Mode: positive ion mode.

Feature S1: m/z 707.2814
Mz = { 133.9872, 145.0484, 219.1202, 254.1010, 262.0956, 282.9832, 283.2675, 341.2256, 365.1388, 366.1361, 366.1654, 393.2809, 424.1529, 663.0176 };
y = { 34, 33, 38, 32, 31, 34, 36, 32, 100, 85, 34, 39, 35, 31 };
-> Tentative composition C40H44NaO10+. Another ion of the same compound would help confirm this. It comes off at 7.0 min.
Peak formulas, by exact mass: 393.2809 C27H37O2+

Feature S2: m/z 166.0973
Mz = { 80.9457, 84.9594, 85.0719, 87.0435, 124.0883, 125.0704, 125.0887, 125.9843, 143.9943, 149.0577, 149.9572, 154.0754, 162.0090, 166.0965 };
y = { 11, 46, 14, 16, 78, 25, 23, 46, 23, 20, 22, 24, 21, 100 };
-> Tentative composition C8H12N3O+. This scan alone may not settle the call. It comes off at 7.0 min.

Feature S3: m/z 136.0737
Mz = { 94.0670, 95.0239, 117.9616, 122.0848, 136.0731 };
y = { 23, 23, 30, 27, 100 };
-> The ion is C6H11NNaO+. Another ion of the same compound would help confirm this. It comes off at 7.1 min.

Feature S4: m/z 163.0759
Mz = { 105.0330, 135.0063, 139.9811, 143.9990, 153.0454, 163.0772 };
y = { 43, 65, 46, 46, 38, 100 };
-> Tentative composition C10H11O2+. This scan alone may not settle the call. It comes off at 7.1 min.

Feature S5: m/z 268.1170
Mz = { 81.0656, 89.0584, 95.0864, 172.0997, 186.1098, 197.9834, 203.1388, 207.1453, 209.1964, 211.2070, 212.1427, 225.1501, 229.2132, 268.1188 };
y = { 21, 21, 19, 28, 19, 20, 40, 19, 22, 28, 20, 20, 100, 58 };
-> Small ions: 95.0864 C7H11+, 89.0584 C4H9O2+. Possible markers: 89.0584 (polyethylene glycol unit). It comes off at 7.1 min.

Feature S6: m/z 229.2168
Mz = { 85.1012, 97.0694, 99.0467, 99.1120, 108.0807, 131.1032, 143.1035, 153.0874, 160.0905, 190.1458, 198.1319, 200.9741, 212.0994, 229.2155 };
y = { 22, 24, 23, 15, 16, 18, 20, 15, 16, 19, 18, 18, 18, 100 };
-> The ion is C14H29O2+. This scan alone may not settle the call. Some main peaks are unassigned, so the spectrum may be mixed. It comes off at 7.1 min.

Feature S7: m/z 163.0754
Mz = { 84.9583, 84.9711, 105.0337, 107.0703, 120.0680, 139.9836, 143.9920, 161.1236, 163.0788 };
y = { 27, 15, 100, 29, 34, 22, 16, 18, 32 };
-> Tentative composition C10H11O2+. It comes off at 7.1 min.

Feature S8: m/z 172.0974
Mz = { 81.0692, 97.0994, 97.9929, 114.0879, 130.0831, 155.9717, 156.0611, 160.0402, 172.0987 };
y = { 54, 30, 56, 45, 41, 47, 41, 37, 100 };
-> Tentative composition C8H14NO3+. This scan alone may not settle the call. Some main peaks are unassigned, so the spectrum may be mixed. It comes off at 7.1 min.

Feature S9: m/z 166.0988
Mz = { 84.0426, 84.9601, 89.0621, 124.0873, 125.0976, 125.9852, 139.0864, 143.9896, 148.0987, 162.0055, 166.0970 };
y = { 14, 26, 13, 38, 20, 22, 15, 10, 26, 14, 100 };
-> Tentative composition C8H12N3O+. This scan alone may not settle the call. It comes off at 7.2 min.

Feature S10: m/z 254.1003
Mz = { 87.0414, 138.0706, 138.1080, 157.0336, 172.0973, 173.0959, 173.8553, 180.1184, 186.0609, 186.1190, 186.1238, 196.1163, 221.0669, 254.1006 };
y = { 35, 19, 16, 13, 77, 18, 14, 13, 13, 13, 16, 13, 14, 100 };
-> Tentative composition C10H17NNaO5+. It comes off at 7.2 min.

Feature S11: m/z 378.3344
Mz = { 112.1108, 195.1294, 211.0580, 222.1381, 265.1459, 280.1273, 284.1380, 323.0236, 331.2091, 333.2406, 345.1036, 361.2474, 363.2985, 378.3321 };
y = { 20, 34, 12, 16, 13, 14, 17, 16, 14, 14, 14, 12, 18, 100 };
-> Tentative composition C22H45NNaO2+. Another ion of the same compound would help confirm this. Some main peaks are unassigned, so the spectrum may be mixed. It comes off at 7.3 min.

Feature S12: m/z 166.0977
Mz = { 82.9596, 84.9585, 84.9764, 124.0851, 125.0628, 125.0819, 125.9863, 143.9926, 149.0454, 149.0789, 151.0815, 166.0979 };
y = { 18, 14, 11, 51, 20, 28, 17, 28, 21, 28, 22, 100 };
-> Tentative composition C8H12N3O+. This scan alone may not settle the call. Some main peaks are unassigned, so the spectrum may be mixed. It comes off at 7.3 min.

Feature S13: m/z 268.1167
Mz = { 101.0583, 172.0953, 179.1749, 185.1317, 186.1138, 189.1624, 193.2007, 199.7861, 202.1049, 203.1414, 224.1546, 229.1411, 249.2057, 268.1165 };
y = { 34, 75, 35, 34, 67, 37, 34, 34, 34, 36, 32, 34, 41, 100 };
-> No annotation. It comes off at 7.3 min.

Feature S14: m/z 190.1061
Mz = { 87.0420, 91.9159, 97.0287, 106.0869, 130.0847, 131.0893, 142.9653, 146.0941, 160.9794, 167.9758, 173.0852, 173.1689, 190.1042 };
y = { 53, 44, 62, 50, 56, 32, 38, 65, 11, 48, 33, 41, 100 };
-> Precursor loses C2H4O2 to 130.0847. Small ions: 106.0869 C4H12NO2+. It comes off at 7.3 min.

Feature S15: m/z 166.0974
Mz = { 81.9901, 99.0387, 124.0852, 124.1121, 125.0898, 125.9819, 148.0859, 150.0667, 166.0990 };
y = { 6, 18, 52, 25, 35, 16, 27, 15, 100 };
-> Tentative composition C8H12N3O+. This scan alone may not settle the call. It comes off at 7.4 min.

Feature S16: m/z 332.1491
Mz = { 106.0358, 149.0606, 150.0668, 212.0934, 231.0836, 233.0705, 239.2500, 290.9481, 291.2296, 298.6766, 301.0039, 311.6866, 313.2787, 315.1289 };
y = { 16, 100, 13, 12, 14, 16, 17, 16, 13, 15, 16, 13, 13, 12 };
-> Tentative composition C18H22NO5+. This scan alone may not settle the call. It comes off at 7.4 min.

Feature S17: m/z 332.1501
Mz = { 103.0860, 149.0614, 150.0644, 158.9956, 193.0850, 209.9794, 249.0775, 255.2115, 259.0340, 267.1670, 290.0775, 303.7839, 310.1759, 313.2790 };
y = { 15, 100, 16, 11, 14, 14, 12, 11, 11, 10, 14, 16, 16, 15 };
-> Tentative composition C18H22NO5+. This scan alone may not settle the call. It comes off at 7.4 min.

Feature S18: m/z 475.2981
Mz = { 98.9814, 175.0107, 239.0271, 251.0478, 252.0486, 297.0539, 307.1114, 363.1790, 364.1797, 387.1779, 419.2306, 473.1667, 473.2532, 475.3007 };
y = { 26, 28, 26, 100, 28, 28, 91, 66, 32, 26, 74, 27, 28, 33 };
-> Tentative composition C28H44O4P+. Some main peaks are unassigned, so the spectrum may be mixed. It comes off at 7.4 min.

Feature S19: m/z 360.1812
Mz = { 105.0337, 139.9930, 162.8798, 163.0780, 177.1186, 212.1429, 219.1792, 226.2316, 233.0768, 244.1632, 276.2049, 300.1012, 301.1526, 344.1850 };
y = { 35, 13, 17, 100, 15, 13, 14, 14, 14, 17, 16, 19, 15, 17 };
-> Tentative composition C20H26NO5+. This scan alone may not settle the call. Some main peaks are unassigned, so the spectrum may be mixed. It comes off at 7.4 min.

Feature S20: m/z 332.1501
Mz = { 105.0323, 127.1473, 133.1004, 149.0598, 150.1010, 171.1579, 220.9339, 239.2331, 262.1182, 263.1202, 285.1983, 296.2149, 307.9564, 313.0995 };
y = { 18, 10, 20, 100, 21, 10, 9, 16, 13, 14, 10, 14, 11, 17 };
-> Tentative composition C18H22NO5+. It comes off at 7.5 min.
Peak formulas, by exact mass: 105.0323 C7H5O+; 133.1004 C10H13+; 149.0598 C9H9O2+

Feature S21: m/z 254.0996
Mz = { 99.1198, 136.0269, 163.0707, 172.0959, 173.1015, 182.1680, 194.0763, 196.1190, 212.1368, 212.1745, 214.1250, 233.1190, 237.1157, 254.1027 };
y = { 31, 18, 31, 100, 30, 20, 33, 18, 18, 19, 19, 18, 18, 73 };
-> Tentative composition C10H17NNaO5+. This scan alone may not settle the call. Some main peaks are unassigned, so the spectrum may be mixed. It comes off at 7.5 min.

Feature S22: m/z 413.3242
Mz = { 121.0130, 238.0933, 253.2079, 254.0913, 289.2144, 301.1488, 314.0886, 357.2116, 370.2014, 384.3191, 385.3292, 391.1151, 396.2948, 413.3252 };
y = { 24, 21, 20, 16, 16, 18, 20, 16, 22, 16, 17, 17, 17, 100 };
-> The ion is C22H46NaO5+. Another ion of the same compound would help confirm this. Some main peaks are unassigned, so the spectrum may be mixed. It comes off at 7.5 min.

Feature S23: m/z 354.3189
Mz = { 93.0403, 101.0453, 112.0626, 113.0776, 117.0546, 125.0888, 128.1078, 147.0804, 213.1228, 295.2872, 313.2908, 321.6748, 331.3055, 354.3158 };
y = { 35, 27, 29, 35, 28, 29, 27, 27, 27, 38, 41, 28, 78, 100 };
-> Small ions: 117.0546 C5H9O3+. It comes off at 7.5 min.

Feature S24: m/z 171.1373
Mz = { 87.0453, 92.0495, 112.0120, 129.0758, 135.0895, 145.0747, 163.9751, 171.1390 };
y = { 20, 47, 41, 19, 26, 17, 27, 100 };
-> Tentative composition C10H19O2+. This scan alone may not settle the call. It comes off at 7.6 min.

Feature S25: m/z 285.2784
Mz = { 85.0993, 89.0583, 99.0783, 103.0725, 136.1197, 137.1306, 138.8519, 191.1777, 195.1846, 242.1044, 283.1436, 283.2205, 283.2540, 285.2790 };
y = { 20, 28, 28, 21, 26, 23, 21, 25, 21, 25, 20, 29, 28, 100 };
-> The ion is C18H37O2+. This scan alone may not settle the call. Some main peaks are unassigned, so the spectrum may be mixed. It comes off at 7.6 min.

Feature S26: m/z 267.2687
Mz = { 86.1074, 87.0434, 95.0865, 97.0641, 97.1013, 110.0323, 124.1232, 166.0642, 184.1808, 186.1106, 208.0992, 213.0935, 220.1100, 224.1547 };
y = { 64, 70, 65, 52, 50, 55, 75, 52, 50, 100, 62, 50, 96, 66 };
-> The ion is C18H35O+. This scan alone may not settle the call. Some main peaks are unassigned, so the spectrum may be mixed. It comes off at 7.6 min.

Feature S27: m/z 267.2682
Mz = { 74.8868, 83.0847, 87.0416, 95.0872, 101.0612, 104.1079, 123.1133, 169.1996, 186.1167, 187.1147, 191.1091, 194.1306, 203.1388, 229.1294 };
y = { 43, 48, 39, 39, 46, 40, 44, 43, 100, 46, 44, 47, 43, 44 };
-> The ion is C18H35O+. This scan alone may not settle the call. Some main peaks are unassigned, so the spectrum may be mixed. It comes off at 7.6 min.

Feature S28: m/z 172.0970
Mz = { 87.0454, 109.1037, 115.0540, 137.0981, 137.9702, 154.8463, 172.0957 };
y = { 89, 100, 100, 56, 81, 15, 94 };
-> Tentative composition C8H14NO3+. It comes off at 7.6 min.

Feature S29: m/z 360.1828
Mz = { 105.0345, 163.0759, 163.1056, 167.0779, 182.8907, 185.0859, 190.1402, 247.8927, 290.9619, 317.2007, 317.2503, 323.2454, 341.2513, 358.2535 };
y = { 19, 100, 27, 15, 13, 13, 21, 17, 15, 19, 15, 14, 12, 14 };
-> The ion is C20H26NO5+. This scan alone may not settle the call. It comes off at 7.6 min.

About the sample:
Species: Homo sapiens
Instrument: maXis (Bruker Daltonics maXis series)
Preparation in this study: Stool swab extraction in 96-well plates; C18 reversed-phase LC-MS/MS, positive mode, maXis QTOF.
Study design: Human stool samples were profiled to compare high and low biomass swab and extraction approaches by LC-MS/MS. Runs include a dilution series of a stool sample and plate-based swab extractions.
Sample: material: human stool
Project: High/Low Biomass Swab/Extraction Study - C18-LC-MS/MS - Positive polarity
Tags: HighBiomass, LowBiomass
Accession: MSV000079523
